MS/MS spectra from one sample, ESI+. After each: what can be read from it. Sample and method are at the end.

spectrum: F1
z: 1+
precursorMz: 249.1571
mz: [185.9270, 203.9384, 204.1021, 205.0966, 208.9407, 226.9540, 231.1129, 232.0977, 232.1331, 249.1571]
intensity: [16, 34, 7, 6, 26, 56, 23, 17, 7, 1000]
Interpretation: Ion formula C12H22N2NaO2+; adduct and structure open. Another ion of the same compound would help confirm this. RT 128 s.

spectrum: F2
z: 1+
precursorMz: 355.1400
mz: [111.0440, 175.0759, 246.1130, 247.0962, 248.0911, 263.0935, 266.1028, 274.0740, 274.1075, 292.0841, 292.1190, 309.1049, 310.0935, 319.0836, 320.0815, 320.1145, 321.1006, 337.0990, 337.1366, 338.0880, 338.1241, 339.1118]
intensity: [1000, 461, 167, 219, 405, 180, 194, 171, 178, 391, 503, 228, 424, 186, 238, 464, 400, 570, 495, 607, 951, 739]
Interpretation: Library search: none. No confident formula. Losses from the precursor: C6H12O6 to 175.0759. RT 129 s.

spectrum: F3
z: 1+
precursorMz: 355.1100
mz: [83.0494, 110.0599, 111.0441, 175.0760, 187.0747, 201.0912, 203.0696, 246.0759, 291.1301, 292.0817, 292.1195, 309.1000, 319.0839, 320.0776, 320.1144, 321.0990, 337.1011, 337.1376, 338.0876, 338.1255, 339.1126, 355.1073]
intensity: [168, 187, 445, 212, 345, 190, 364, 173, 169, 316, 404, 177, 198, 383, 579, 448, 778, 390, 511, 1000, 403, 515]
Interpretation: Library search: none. No confident formula. Losses from the precursor: H2O to 337.1011. RT 131 s.

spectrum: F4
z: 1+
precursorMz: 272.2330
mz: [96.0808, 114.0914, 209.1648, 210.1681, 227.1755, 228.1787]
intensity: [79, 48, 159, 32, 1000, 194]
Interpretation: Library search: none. Candidate ion formulas, none certain: C14H30N3O2+ 0.46. Losses from the precursor: C2H7N to 227.1755. Low-mass fragments fit 96.0808 C6H10N+. RT 132 s.

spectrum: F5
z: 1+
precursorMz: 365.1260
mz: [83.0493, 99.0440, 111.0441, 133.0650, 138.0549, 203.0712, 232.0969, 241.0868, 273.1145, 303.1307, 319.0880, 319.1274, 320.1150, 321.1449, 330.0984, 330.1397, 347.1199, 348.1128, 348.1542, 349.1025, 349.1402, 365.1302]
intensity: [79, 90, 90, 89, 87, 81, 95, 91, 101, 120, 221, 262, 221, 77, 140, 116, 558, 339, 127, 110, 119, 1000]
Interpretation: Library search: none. No confident formula. RT 135 s.

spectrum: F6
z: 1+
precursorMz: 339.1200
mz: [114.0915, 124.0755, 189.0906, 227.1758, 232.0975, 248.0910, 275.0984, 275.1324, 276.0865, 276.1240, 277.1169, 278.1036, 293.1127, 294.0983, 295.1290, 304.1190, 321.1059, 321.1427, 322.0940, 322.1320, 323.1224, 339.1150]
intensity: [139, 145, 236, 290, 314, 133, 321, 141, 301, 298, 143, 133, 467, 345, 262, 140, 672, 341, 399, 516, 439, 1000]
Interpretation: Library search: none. No confident formula. Losses from the precursor: NH3 to 322.0940, CO2 to 295.1290, CH3NO to 294.0983. RT 136 s.

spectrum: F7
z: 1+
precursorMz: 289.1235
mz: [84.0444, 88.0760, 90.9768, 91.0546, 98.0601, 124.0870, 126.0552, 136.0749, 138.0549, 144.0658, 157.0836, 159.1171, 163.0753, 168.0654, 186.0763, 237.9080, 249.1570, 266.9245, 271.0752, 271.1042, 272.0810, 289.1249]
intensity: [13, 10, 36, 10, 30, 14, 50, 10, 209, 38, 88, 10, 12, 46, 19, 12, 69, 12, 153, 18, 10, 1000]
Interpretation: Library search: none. No confident formula. Low-mass fragments fit 144.0658 C6H10NO3+, 84.0444 C4H6NO+. RT 140 s.

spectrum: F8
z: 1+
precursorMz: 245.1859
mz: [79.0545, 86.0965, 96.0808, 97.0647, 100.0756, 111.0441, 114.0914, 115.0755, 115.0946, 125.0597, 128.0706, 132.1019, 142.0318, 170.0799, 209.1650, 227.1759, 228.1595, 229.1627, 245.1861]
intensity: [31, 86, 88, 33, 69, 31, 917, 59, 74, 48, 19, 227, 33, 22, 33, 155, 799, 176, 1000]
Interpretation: Fragment formulas: 228.1595 C12H22NO3+, 227.1759 C12H23N2O2+, 132.1019 C6H14NO2+, 114.0914 C6H12NO+, 96.0808 C6H10N+, 86.0965 C5H12N+. Likely N-(6-aminohexanoyl)-6-aminohexanoic acid, NCCCCCC(=O)NCCCCCC(=O)O (C12H24N2O3, [M+H]+). Likely class: Fatty Acyls. RT 141 s.
Chance of each structure for C12H24N2O3 [M+H]+: N-(6-aminohexanoyl)-6-aminohexanoic acid, NCCCCCC(=O)NCCCCCC(=O)O, p=0.73 | other, p=0.27

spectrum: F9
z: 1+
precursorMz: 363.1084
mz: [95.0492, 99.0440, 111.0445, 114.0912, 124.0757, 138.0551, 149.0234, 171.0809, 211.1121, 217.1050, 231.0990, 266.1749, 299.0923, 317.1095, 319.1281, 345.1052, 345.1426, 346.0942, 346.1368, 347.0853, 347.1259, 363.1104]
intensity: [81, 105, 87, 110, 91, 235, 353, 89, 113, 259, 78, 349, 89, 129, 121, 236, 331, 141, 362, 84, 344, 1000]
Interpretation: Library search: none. No confident formula. Losses from the precursor: CH2O2 + H2O to 299.0923. Low-mass fragments fit 111.0445 C6H7O2+. RT 151 s.

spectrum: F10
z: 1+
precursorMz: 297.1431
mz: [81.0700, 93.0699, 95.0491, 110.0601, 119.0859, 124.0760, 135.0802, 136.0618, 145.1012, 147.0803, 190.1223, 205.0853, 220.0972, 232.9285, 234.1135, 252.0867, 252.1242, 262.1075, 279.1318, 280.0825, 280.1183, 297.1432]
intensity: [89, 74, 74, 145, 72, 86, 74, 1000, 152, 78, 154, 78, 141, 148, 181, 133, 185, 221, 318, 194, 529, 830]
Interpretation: Ion formula probably C14H21N2O5+. Another ion of the same compound would help confirm this. RT 154 s.

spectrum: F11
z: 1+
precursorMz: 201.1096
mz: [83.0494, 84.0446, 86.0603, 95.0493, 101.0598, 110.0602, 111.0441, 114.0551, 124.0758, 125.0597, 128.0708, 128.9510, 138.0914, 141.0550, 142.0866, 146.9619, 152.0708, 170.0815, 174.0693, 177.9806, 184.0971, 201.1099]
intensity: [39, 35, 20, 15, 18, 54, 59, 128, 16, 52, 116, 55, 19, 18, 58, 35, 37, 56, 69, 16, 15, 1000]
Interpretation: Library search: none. No confident formula. RT 156 s.

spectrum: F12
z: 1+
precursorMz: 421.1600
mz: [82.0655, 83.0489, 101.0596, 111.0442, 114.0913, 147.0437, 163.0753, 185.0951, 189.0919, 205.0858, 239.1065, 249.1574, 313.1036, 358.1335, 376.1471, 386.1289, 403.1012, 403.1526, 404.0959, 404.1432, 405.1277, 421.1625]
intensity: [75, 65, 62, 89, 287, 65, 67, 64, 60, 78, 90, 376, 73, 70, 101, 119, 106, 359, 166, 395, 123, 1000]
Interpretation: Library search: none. No confident formula. Low-mass fragments fit 82.0655 C5H8N+. RT 156 s.

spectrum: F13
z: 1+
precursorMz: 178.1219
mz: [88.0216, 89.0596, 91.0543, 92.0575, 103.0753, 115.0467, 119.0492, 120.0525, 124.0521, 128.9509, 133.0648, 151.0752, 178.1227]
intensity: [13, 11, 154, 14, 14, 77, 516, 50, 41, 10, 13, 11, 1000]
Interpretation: Ion formula C11H16NO+; adduct and structure open. A better scan would help confirm this. RT 157 s.

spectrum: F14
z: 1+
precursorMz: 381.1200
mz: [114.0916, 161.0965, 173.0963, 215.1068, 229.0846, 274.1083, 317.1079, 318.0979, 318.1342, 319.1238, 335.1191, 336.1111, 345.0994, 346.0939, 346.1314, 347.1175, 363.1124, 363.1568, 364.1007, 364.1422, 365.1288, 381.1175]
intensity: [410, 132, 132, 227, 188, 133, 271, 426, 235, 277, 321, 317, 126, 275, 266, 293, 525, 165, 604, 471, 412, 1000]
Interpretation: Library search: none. No confident formula. Losses from the precursor: 2 H2O to 345.0994. RT 159 s.

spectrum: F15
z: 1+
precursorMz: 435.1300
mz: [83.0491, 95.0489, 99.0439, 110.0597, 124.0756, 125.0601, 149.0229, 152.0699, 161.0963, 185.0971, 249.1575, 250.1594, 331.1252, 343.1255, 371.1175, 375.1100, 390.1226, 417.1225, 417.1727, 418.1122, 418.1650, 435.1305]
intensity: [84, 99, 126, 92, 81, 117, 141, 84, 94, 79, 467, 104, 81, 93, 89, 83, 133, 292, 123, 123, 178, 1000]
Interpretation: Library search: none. No confident formula. Losses from the precursor: C2H4O2 to 375.1100. Low-mass fragments fit 125.0601 C7H9O2+. RT 163 s.

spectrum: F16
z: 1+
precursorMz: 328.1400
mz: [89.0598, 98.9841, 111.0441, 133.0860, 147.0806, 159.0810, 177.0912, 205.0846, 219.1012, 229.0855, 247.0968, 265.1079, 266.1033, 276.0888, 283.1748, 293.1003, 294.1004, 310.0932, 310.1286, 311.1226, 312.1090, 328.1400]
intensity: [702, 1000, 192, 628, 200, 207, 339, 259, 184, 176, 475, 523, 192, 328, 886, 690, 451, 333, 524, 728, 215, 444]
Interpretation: Ion formula C15H22NO7+; adduct and structure open. RT 164 s.

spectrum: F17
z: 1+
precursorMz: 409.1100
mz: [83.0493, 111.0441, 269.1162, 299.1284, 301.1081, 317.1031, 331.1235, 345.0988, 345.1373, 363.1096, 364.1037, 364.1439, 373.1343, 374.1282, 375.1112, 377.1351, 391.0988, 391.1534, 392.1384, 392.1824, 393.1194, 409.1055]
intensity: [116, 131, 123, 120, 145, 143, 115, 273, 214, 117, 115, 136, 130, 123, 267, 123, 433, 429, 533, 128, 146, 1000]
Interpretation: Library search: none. No confident formula. Losses from the precursor: H2O to 391.0988, HCl to 373.1343. RT 170 s.

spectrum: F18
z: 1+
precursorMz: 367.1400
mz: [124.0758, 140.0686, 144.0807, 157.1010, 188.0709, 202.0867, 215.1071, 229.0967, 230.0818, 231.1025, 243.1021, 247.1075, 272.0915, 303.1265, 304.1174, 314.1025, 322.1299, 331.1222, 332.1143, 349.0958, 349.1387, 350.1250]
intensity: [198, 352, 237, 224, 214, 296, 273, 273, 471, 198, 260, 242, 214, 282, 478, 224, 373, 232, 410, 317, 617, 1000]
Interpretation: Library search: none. No confident formula. Low-mass fragments fit 157.1010 C12H13+, 144.0807 C10H10N+. RT 174 s.

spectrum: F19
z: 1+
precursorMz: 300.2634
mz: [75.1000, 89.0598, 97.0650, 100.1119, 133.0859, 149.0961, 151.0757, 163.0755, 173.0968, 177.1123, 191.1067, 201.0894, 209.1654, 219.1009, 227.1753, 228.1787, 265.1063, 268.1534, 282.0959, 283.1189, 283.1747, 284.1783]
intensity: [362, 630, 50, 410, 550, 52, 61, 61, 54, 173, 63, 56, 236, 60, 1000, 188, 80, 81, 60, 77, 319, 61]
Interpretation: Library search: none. No confident formula. Low-mass fragments fit 100.1119 C6H14N+, 89.0598 C4H9O2+. Often a marker: 89.0598 (polyethylene glycol unit); isomers are possible. RT 178 s.

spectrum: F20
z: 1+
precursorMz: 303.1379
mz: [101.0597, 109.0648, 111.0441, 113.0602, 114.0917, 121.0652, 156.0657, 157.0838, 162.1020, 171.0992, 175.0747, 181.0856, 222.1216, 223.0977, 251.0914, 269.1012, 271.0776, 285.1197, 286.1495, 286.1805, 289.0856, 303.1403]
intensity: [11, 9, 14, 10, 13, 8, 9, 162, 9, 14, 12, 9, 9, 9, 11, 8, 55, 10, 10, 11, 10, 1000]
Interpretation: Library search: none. No confident formula. Low-mass fragments fit 162.1020 C9H12N3+, 113.0602 C6H9O2+. RT 179 s.

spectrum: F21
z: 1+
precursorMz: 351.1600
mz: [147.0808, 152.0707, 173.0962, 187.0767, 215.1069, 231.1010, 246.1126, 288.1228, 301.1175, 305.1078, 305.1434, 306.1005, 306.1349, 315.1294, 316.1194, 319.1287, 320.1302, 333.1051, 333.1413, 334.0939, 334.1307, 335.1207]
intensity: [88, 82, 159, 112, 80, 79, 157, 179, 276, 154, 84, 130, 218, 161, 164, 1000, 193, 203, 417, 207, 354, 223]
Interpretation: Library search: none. No confident formula. RT 180 s.

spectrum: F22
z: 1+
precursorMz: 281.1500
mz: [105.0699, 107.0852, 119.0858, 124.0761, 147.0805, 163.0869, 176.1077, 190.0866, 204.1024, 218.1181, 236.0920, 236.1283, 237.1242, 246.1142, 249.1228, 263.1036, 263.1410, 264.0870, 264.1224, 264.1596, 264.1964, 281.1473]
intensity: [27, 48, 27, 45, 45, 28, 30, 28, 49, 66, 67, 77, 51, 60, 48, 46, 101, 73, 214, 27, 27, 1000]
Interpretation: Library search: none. No confident formula. Losses from the precursor: H2O to 263.1410, H2O + NH3 to 246.1142, CH3NO to 236.1283, C2H7N to 236.0920. Low-mass fragments fit 124.0761 C7H10NO+, 119.0858 C9H11+, 107.0852 C8H11+, 105.0699 C8H9+. RT 184 s.

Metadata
Source given for the study: environmental samples
MS platform: Q Exactive
Preparation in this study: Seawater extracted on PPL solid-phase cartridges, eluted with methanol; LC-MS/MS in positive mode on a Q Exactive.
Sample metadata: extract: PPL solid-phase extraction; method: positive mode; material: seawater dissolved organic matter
Data set: Marine DOM Hawaii K-Bay Survey
Keywords: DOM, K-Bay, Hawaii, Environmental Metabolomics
